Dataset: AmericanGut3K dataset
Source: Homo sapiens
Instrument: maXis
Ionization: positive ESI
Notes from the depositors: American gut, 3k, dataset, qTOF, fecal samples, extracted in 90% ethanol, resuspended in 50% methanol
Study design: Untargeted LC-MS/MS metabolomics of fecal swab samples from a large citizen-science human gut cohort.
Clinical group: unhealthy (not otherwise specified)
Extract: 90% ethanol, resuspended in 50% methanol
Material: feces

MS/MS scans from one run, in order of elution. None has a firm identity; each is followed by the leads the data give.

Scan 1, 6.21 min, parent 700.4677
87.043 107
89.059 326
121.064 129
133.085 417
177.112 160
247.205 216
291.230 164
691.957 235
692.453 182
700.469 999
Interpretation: By mass alone: 89.059 C4H9O2+. Commonly read as 89.059 (polyethylene glycol unit), though other structures fit.

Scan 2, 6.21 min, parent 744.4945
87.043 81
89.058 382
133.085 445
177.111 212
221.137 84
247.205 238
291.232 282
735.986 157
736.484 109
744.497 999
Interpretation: By mass alone: 87.043 C4H7O2+.

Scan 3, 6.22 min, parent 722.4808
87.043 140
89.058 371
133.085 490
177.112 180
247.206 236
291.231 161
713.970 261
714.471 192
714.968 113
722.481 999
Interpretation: By mass alone: 87.043 C4H7O2+.

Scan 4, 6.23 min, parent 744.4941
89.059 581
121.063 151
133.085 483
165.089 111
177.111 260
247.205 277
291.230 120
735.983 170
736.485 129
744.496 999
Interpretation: By mass alone: 89.059 C4H9O2+. Commonly read as 89.059 (polyethylene glycol unit), though other structures fit.

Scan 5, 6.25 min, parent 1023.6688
236.092 58 C12H14NO4+
323.274 79 C24H35+
341.284 182 C24H37O+
342.287 57
494.327 999 C31H44NO4+
495.330 307
496.334 70
512.337 747 C31H46NO5+
513.340 212
1023.670 192 C62H91N2O10+ (precursor)
Interpretation: Best ion formula, uncertain: C62H91N2O10+. Estimated probability 0.90.

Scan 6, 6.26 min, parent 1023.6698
236.091 52 C12H14NO4+
323.274 100 C24H35+
341.283 202 C24H37O+
494.326 999 C31H44NO4+
495.331 318
496.333 52
512.337 740 C31H46NO5+
513.341 213
514.345 51
1023.670 190 C62H91N2O10+ (precursor)
Interpretation: Best ion formula, uncertain: C62H91N2O10+. Class: Steroids and steroid derivatives. Estimated probability 0.90.

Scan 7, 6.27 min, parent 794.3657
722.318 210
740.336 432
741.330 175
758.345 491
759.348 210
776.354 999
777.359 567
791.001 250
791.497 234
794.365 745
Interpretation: Neutral losses: H2O to 776.354, 2 H2O to 758.345, 3 H2O to 740.336.

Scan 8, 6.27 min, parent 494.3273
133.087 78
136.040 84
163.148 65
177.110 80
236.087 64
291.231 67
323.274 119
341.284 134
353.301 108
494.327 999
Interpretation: Best ion formula, uncertain: C31H44NO4+. Another ion of the same compound would help confirm this.
